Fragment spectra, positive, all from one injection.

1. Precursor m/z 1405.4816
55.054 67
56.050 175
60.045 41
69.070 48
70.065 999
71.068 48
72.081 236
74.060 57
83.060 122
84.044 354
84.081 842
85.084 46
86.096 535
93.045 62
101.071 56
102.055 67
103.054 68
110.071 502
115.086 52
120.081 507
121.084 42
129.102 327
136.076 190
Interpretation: Fragments with one fitting formula: 136.076 C8H10NO+, 129.102 C6H13N2O+, 120.081 C8H10N+, 115.086 C5H11N2O+, 110.071 C5H8N3+, 103.054 C8H7+, 102.055 C4H8NO2+, 101.071 C4H9N2O+, 93.045 C5H5N2+, 86.096 C5H12N+, 84.081 C5H10N+, 84.044 C4H6NO+, 83.060 C4H7N2+, 74.060 C3H8NO+, 72.081 C4H10N+, 70.065 C4H8N+, 56.050 C3H6N+, 55.054 C4H7+. Possible markers: 136.076 (tyrosine immonium), 120.081 (phenylalanine immonium), 110.071 (histidine immonium). Retention 5.2 min.

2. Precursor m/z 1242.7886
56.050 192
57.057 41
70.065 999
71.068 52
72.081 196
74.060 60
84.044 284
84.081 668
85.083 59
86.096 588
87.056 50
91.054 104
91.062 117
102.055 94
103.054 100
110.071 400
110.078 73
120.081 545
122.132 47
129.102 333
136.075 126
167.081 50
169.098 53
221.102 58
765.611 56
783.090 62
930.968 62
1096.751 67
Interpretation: Fragments with one fitting formula: 136.075 C8H10NO+, 129.102 C6H13N2O+, 120.081 C8H10N+, 110.071 C5H8N3+, 103.054 C8H7+, 102.055 C4H8NO2+, 91.054 C7H7+, 86.096 C5H12N+, 84.081 C5H10N+, 84.044 C4H6NO+, 74.060 C3H8NO+, 72.081 C4H10N+, 70.065 C4H8N+, 56.050 C3H6N+. Possible markers: 120.081 (phenylalanine immonium), 110.071 (histidine immonium), 86.096 (leucine or isoleucine immonium). Retention 5.2 min.

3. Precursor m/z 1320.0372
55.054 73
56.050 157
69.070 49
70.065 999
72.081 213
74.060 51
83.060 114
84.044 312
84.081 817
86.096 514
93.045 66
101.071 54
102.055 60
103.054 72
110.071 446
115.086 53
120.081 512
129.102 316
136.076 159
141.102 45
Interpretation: Fragments with one fitting formula: 136.076 C8H10NO+, 129.102 C6H13N2O+, 120.081 C8H10N+, 115.086 C5H11N2O+, 110.071 C5H8N3+, 103.054 C8H7+, 102.055 C4H8NO2+, 101.071 C4H9N2O+, 93.045 C5H5N2+, 86.096 C5H12N+, 84.081 C5H10N+, 84.044 C4H6NO+, 83.060 C4H7N2+, 74.060 C3H8NO+, 72.081 C4H10N+, 70.065 C4H8N+, 56.050 C3H6N+, 55.054 C4H7+. Possible markers: 136.076 (tyrosine immonium), 120.081 (phenylalanine immonium), 110.071 (histidine immonium). Retention 5.2 min.

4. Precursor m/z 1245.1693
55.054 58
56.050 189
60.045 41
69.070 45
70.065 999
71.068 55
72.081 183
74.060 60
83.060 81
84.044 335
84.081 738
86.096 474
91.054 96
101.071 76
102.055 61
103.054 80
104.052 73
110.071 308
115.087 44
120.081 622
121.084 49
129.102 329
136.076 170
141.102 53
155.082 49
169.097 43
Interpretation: Fragments with one fitting formula: 141.102 C7H13N2O+, 136.076 C8H10NO+, 129.102 C6H13N2O+, 120.081 C8H10N+, 110.071 C5H8N3+, 103.054 C8H7+, 102.055 C4H8NO2+, 101.071 C4H9N2O+, 91.054 C7H7+, 86.096 C5H12N+, 84.081 C5H10N+, 84.044 C4H6NO+, 83.060 C4H7N2+, 74.060 C3H8NO+, 72.081 C4H10N+, 70.065 C4H8N+, 56.050 C3H6N+, 55.054 C4H7+. Possible markers: 136.076 (tyrosine immonium), 120.081 (phenylalanine immonium), 110.071 (histidine immonium). Retention 5.3 min.

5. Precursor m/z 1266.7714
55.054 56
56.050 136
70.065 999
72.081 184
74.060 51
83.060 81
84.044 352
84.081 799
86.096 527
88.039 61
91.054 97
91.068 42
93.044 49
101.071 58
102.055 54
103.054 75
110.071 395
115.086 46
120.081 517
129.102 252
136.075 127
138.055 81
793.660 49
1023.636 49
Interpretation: Fragments with one fitting formula: 138.055 C7H8NO2+, 136.075 C8H10NO+, 129.102 C6H13N2O+, 120.081 C8H10N+, 110.071 C5H8N3+, 103.054 C8H7+, 102.055 C4H8NO2+, 101.071 C4H9N2O+, 91.054 C7H7+, 88.039 C3H6NO2+, 86.096 C5H12N+, 84.081 C5H10N+, 84.044 C4H6NO+, 83.060 C4H7N2+, 74.060 C3H8NO+, 72.081 C4H10N+, 70.065 C4H8N+, 56.050 C3H6N+, 55.054 C4H7+. Possible markers: 120.081 (phenylalanine immonium), 110.071 (histidine immonium), 86.096 (leucine or isoleucine immonium). Retention 5.3 min.

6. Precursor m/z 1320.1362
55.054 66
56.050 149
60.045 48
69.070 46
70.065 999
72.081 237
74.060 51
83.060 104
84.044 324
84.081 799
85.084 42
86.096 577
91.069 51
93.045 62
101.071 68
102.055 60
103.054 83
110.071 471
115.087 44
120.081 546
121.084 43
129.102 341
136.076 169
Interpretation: Fragments with one fitting formula: 136.076 C8H10NO+, 129.102 C6H13N2O+, 120.081 C8H10N+, 110.071 C5H8N3+, 103.054 C8H7+, 102.055 C4H8NO2+, 101.071 C4H9N2O+, 93.045 C5H5N2+, 86.096 C5H12N+, 84.081 C5H10N+, 84.044 C4H6NO+, 83.060 C4H7N2+, 74.060 C3H8NO+, 72.081 C4H10N+, 70.065 C4H8N+, 56.050 C3H6N+, 55.054 C4H7+. Possible markers: 136.076 (tyrosine immonium), 120.081 (phenylalanine immonium), 110.071 (histidine immonium). Retention 5.3 min.

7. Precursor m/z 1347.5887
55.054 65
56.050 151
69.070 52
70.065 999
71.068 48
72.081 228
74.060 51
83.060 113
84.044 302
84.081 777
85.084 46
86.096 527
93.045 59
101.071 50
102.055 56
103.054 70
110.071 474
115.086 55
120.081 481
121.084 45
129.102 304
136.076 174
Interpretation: Fragments with one fitting formula: 136.076 C8H10NO+, 129.102 C6H13N2O+, 120.081 C8H10N+, 115.086 C5H11N2O+, 110.071 C5H8N3+, 103.054 C8H7+, 102.055 C4H8NO2+, 101.071 C4H9N2O+, 93.045 C5H5N2+, 86.096 C5H12N+, 84.081 C5H10N+, 84.044 C4H6NO+, 83.060 C4H7N2+, 74.060 C3H8NO+, 72.081 C4H10N+, 70.065 C4H8N+, 69.070 C5H9+, 56.050 C3H6N+, 55.054 C4H7+. Possible markers: 136.076 (tyrosine immonium), 120.081 (phenylalanine immonium), 110.071 (histidine immonium). Retention 5.3 min.

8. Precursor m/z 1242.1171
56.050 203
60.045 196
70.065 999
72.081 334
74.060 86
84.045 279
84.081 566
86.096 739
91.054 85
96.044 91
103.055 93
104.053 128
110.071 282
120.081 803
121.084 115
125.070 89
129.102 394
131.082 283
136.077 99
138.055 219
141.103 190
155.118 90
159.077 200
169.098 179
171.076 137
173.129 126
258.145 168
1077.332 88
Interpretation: Fragments with one fitting formula: 173.129 C8H17N2O2+, 171.076 C7H11N2O3+, 169.098 C8H13N2O2+, 155.118 C8H15N2O+, 141.103 C7H13N2O+, 129.102 C6H13N2O+, 125.070 C6H9N2O+, 120.081 C8H10N+, 110.071 C5H8N3+, 103.055 C8H7+, 96.044 C5H6NO+, 91.054 C7H7+, 86.096 C5H12N+, 84.081 C5H10N+, 84.045 C4H6NO+, 74.060 C3H8NO+, 72.081 C4H10N+, 70.065 C4H8N+, 60.045 C2H6NO+, 56.050 C3H6N+. Possible markers: 120.081 (phenylalanine immonium), 110.071 (histidine immonium), 86.096 (leucine or isoleucine immonium). Retention 5.3 min.

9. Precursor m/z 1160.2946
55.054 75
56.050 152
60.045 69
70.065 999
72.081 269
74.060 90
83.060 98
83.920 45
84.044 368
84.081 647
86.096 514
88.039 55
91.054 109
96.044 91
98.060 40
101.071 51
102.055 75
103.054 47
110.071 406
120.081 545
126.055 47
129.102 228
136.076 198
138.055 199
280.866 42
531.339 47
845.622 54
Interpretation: Fragments with one fitting formula: 138.055 C7H8NO2+, 136.076 C8H10NO+, 129.102 C6H13N2O+, 120.081 C8H10N+, 110.071 C5H8N3+, 102.055 C4H8NO2+, 101.071 C4H9N2O+, 96.044 C5H6NO+, 91.054 C7H7+, 88.039 C3H6NO2+, 86.096 C5H12N+, 84.081 C5H10N+, 84.044 C4H6NO+, 83.060 C4H7N2+, 74.060 C3H8NO+, 72.081 C4H10N+, 70.065 C4H8N+, 60.045 C2H6NO+, 56.050 C3H6N+, 55.054 C4H7+. Possible markers: 136.076 (tyrosine immonium), 120.081 (phenylalanine immonium), 110.071 (histidine immonium). Retention 5.3 min.

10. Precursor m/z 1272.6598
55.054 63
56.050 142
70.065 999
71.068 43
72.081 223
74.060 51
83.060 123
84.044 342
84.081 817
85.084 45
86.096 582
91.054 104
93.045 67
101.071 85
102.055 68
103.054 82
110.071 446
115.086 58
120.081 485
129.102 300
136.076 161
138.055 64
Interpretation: Fragments with one fitting formula: 138.055 C7H8NO2+, 136.076 C8H10NO+, 129.102 C6H13N2O+, 120.081 C8H10N+, 115.086 C5H11N2O+, 110.071 C5H8N3+, 103.054 C8H7+, 102.055 C4H8NO2+, 101.071 C4H9N2O+, 93.045 C5H5N2+, 91.054 C7H7+, 86.096 C5H12N+, 84.081 C5H10N+, 84.044 C4H6NO+, 83.060 C4H7N2+, 74.060 C3H8NO+, 72.081 C4H10N+, 70.065 C4H8N+, 56.050 C3H6N+, 55.054 C4H7+. Possible markers: 136.076 (tyrosine immonium), 120.081 (phenylalanine immonium), 110.071 (histidine immonium). Retention 5.3 min.

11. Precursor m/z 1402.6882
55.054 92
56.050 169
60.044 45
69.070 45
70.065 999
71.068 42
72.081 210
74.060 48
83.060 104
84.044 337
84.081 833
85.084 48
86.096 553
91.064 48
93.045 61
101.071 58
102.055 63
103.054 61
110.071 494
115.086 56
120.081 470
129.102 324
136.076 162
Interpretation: Fragments with one fitting formula: 136.076 C8H10NO+, 129.102 C6H13N2O+, 120.081 C8H10N+, 115.086 C5H11N2O+, 110.071 C5H8N3+, 103.054 C8H7+, 102.055 C4H8NO2+, 101.071 C4H9N2O+, 93.045 C5H5N2+, 86.096 C5H12N+, 84.081 C5H10N+, 84.044 C4H6NO+, 83.060 C4H7N2+, 72.081 C4H10N+, 70.065 C4H8N+, 56.050 C3H6N+, 55.054 C4H7+. Possible markers: 136.076 (tyrosine immonium), 120.081 (phenylalanine immonium), 110.071 (histidine immonium). Retention 5.3 min.

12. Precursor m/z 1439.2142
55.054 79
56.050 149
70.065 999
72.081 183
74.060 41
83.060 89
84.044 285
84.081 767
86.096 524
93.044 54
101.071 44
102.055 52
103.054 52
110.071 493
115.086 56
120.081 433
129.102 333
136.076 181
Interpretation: Fragments with one fitting formula: 136.076 C8H10NO+, 129.102 C6H13N2O+, 120.081 C8H10N+, 115.086 C5H11N2O+, 110.071 C5H8N3+, 103.054 C8H7+, 102.055 C4H8NO2+, 93.044 C5H5N2+, 86.096 C5H12N+, 84.081 C5H10N+, 84.044 C4H6NO+, 83.060 C4H7N2+, 72.081 C4H10N+, 70.065 C4H8N+, 56.050 C3H6N+, 55.054 C4H7+. Possible markers: 136.076 (tyrosine immonium), 120.081 (phenylalanine immonium), 110.071 (histidine immonium). Retention 5.3 min.

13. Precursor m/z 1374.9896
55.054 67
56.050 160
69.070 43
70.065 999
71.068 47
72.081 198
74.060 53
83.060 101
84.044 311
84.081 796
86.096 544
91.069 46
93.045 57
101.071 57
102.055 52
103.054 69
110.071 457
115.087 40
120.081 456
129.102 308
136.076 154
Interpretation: Fragments with one fitting formula: 136.076 C8H10NO+, 129.102 C6H13N2O+, 120.081 C8H10N+, 110.071 C5H8N3+, 103.054 C8H7+, 102.055 C4H8NO2+, 101.071 C4H9N2O+, 93.045 C5H5N2+, 86.096 C5H12N+, 84.081 C5H10N+, 84.044 C4H6NO+, 83.060 C4H7N2+, 74.060 C3H8NO+, 72.081 C4H10N+, 70.065 C4H8N+, 56.050 C3H6N+, 55.054 C4H7+. Possible markers: 136.076 (tyrosine immonium), 120.081 (phenylalanine immonium), 110.071 (histidine immonium). Retention 5.3 min.

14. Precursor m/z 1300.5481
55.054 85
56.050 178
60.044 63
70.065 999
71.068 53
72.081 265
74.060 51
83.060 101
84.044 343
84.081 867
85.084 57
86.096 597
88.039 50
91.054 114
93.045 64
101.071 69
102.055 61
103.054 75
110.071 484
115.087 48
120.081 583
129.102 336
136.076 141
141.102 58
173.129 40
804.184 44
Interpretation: Fragments with one fitting formula: 141.102 C7H13N2O+, 136.076 C8H10NO+, 129.102 C6H13N2O+, 120.081 C8H10N+, 110.071 C5H8N3+, 103.054 C8H7+, 102.055 C4H8NO2+, 101.071 C4H9N2O+, 93.045 C5H5N2+, 91.054 C7H7+, 88.039 C3H6NO2+, 86.096 C5H12N+, 84.081 C5H10N+, 84.044 C4H6NO+, 83.060 C4H7N2+, 74.060 C3H8NO+, 72.081 C4H10N+, 70.065 C4H8N+, 60.044 C2H6NO+, 56.050 C3H6N+, 55.054 C4H7+. Possible markers: 120.081 (phenylalanine immonium), 110.071 (histidine immonium), 86.096 (leucine or isoleucine immonium). Retention 5.3 min.

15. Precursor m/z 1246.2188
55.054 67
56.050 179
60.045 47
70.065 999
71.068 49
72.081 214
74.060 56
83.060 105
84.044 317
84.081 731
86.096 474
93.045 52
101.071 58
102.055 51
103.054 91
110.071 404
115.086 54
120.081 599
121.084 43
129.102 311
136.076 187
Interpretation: Fragments with one fitting formula: 136.076 C8H10NO+, 129.102 C6H13N2O+, 120.081 C8H10N+, 115.086 C5H11N2O+, 110.071 C5H8N3+, 103.054 C8H7+, 102.055 C4H8NO2+, 101.071 C4H9N2O+, 93.045 C5H5N2+, 86.096 C5H12N+, 84.081 C5H10N+, 84.044 C4H6NO+, 83.060 C4H7N2+, 74.060 C3H8NO+, 72.081 C4H10N+, 70.065 C4H8N+, 56.050 C3H6N+, 55.054 C4H7+. Possible markers: 136.076 (tyrosine immonium), 120.081 (phenylalanine immonium), 110.071 (histidine immonium). Retention 5.3 min.

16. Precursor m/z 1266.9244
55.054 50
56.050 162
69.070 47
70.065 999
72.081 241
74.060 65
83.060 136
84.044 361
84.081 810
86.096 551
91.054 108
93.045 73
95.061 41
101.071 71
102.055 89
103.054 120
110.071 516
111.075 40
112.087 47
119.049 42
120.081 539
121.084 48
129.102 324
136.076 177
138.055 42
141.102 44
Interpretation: Fragments with one fitting formula: 136.076 C8H10NO+, 129.102 C6H13N2O+, 120.081 C8H10N+, 110.071 C5H8N3+, 103.054 C8H7+, 102.055 C4H8NO2+, 101.071 C4H9N2O+, 93.045 C5H5N2+, 91.054 C7H7+, 86.096 C5H12N+, 84.081 C5H10N+, 84.044 C4H6NO+, 83.060 C4H7N2+, 74.060 C3H8NO+, 72.081 C4H10N+, 70.065 C4H8N+, 56.050 C3H6N+, 55.054 C4H7+. Possible markers: 136.076 (tyrosine immonium), 120.081 (phenylalanine immonium), 110.071 (histidine immonium). Retention 5.3 min.

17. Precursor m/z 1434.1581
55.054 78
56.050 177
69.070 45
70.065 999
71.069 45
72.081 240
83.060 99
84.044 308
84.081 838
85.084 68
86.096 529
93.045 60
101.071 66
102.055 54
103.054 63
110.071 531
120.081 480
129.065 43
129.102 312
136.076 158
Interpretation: Fragments with one fitting formula: 136.076 C8H10NO+, 129.102 C6H13N2O+, 120.081 C8H10N+, 110.071 C5H8N3+, 103.054 C8H7+, 102.055 C4H8NO2+, 101.071 C4H9N2O+, 93.045 C5H5N2+, 86.096 C5H12N+, 84.081 C5H10N+, 84.044 C4H6NO+, 83.060 C4H7N2+, 72.081 C4H10N+, 70.065 C4H8N+, 56.050 C3H6N+, 55.054 C4H7+. Possible markers: 136.076 (tyrosine immonium), 120.081 (phenylalanine immonium), 110.071 (histidine immonium). Retention 5.4 min.

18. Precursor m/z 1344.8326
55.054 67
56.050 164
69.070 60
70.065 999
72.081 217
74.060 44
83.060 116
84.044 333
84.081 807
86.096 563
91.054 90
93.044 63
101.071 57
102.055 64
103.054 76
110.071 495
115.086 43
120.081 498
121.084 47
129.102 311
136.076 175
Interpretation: Fragments with one fitting formula: 136.076 C8H10NO+, 129.102 C6H13N2O+, 120.081 C8H10N+, 110.071 C5H8N3+, 103.054 C8H7+, 102.055 C4H8NO2+, 101.071 C4H9N2O+, 93.044 C5H5N2+, 91.054 C7H7+, 86.096 C5H12N+, 84.081 C5H10N+, 84.044 C4H6NO+, 83.060 C4H7N2+, 72.081 C4H10N+, 70.065 C4H8N+, 69.070 C5H9+, 56.050 C3H6N+, 55.054 C4H7+. Possible markers: 136.076 (tyrosine immonium), 120.081 (phenylalanine immonium), 110.071 (histidine immonium). Retention 5.4 min.

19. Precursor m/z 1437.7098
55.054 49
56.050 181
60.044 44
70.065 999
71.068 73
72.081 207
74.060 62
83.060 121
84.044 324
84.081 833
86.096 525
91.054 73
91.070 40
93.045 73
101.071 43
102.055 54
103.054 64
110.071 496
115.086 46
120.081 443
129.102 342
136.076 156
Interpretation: Fragments with one fitting formula: 136.076 C8H10NO+, 129.102 C6H13N2O+, 120.081 C8H10N+, 110.071 C5H8N3+, 103.054 C8H7+, 102.055 C4H8NO2+, 93.045 C5H5N2+, 91.054 C7H7+, 86.096 C5H12N+, 84.081 C5H10N+, 84.044 C4H6NO+, 83.060 C4H7N2+, 74.060 C3H8NO+, 72.081 C4H10N+, 70.065 C4H8N+, 56.050 C3H6N+. Possible markers: 136.076 (tyrosine immonium), 120.081 (phenylalanine immonium), 110.071 (histidine immonium). Retention 5.4 min.

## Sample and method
Source: Mus musculus
Instrument: Q Exactive
Preparation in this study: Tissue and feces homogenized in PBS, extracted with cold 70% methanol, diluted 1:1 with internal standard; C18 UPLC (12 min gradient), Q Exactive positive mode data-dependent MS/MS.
Extract: 70% methanol
Material: blood serum
Dataset: BAAT knockout mouse metabolome
